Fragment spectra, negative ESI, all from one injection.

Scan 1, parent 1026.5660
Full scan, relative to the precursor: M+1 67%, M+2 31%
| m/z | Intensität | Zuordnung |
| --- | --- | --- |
| 141.017 | 100 | C4H4F3O2- |
| 550.909 | 7 |  |
| 757.079 | 7 |  |
| 420.821 | 7 |  |
| 113.142 | 6 |  |
| 302.947 | 6 |  |
-> Tentative composition C54H84F3NO12P-. This ion alone may not settle the call. Observed at 479 s. Energy setting: 30.

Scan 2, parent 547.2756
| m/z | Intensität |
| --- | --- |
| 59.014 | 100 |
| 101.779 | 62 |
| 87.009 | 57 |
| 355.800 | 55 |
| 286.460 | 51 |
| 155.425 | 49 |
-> Tentative composition C26H43O12-. This ion alone may not settle the call. Much of the strong signal is not assigned to this ion. The spectrum may be mixed. Observed at 483 s. Energy setting: 30.

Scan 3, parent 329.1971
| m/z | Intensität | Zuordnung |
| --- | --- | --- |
| 59.014 | 100 | C2H3O2- |
| 87.009 | 28 | C3H3O3- |
| 143.072 | 20 | C7H11O3- |
-> Tentative composition C17H29O6-. The spectrum may be mixed. Observed at 487 s. Energy setting: 30.

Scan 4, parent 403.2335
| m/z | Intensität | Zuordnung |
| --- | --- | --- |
| 59.014 | 100 | C2H3O2- |
| 113.059 | 20 |  |
| 74.236 | 19 |  |
| 84.137 | 17 |  |
| 65.424 | 17 |  |
-> The ion is C20H35O8-. The spectrum may be mixed. Observed at 488 s. Energy setting: 30.

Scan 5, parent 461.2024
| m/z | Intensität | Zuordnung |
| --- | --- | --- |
| 59.014 | 100 | C2H3O2- |
| 113.061 | 25 | C6H9O2- |
| 110.695 | 19 |  |
| 78.411 | 18 |  |
| 197.283 | 18 |  |
| 112.811 | 18 |  |
| 206.762 | 16 |  |
-> The ion is C21H33O11-. This scan alone may not settle the call. The spectrum may be mixed. Observed at 489 s. Energy setting: 30.

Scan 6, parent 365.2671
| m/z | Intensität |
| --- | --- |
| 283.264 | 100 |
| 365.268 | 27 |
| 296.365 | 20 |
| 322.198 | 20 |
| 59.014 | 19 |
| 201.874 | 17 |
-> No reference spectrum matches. Candidate ion formulas, none certain: C20H36F3O2- (52% of fragment height). The spectrum may be mixed. Observed at 490 s. Energy setting: 30.

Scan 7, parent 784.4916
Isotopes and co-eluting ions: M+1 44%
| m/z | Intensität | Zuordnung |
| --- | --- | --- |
| 303.232 | 100 | C20H31O2- |
| 301.217 | 46 | C20H29O2- |
| 257.229 | 16 |  |
| 553.210 | 11 |  |
-> Tentatively the lipid PE 40:9 (C45H72NO8P, [M-H]-). Observed at 492 s. Energy setting: 30.

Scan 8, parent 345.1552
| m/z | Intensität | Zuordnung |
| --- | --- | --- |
| 59.014 | 100 | C2H3O2- |
| 345.155 | 21 | C16H25O8- (precursor) |
| 87.009 | 19 | C3H3O3- |
| 114.652 | 16 |  |
| 278.655 | 13 |  |
| 56.242 | 13 |  |
| 200.443 | 12 |  |
-> The ion is C16H25O8-. This scan alone may not settle the call. The spectrum may be mixed. Observed at 493 s. Energy setting: 30.

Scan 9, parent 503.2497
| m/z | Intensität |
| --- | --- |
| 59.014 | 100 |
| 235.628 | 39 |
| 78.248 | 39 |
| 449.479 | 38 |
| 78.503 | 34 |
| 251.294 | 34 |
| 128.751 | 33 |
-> Tentative composition C24H39O11-. This ion alone may not settle the call. Much of the strong signal is not assigned to this ion. The spectrum may be mixed. Observed at 496 s. Energy setting: 30.

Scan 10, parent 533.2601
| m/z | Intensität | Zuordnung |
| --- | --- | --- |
| 59.014 | 100 | C2H3O2- |
| 61.988 | 88 |  |
| 87.009 | 57 | C3H3O3- |
| 127.907 | 47 |  |
-> Tentative composition C25H41O12-. This ion alone may not settle the call. The spectrum may be mixed. Observed at 496 s. Energy setting: 30.

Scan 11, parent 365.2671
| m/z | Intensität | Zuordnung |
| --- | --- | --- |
| 283.265 | 100 | C18H35O2- loss of C2H3NaO2 |
| 59.014 | 39 | C2H3O2- |
| 164.558 | 20 |  |
| 61.270 | 20 |  |
-> Tentative composition C20H38NaO4-. This ion alone may not settle the call. The spectrum may be mixed. Observed at 497 s. Energy setting: 30.

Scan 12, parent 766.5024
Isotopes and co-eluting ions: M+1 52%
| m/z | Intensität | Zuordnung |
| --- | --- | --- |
| 277.218 | 100 |  |
| 269.249 | 49 | C17H33O2- |
| 303.232 | 44 | C20H31O2- |
| 200.850 | 43 |  |
| 726.578 | 43 |  |
-> Likely the lipid PS O-36:5 (C42H74NO9P, [M-H]-). This scan alone may not settle the call. Observed at 500 s. Energy setting: 30.

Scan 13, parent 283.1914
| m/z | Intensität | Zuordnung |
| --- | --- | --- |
| 201.025 | 100 |  |
| 59.014 | 98 | C2H3O2- |
| 57.034 | 73 | C3H5O- |
| 83.050 | 69 | C5H7O- |
| 239.166 | 67 | C14H23O3- loss of C2H4O |
| 270.217 | 64 |  |
-> The ion is C16H27O4-. This scan alone may not settle the call. The spectrum may be mixed. Observed at 503 s. Energy setting: 30.

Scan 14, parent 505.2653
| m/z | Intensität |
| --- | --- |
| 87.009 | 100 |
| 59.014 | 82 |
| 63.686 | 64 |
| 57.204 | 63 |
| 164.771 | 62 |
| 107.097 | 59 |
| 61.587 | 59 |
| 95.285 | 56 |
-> Tentative composition C24H41O11-. This ion alone may not settle the call. Much of the strong signal is not assigned to this ion. The spectrum may be mixed. Observed at 503 s. Energy setting: 30.

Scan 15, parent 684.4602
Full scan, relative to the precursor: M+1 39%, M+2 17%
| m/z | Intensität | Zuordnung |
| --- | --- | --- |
| 277.217 | 100 | C18H29O2- |
| 227.202 | 30 | C14H27O2- |
| 393.454 | 7 |  |
| 85.008 | 6 |  |
-> Likely the lipid PE 32:3 (C37H68NO8P, [M-H]-). Observed at 509 s. Energy setting: 30.

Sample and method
Organism or sample type: Caenorhabditis elegans
Mass spectrometer: Thermo Orbitrap ID-X Tribrid
Preparation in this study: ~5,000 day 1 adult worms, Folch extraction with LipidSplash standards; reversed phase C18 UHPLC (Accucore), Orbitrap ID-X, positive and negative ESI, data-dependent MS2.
This injection: genotype: osm-8(dr170) mutant; method: negative mode lipidomics, C18; material: whole worms (day 1 adults); time: day 1 adult; medium: NGM plates with OP50, 51 mM NaCl
Project: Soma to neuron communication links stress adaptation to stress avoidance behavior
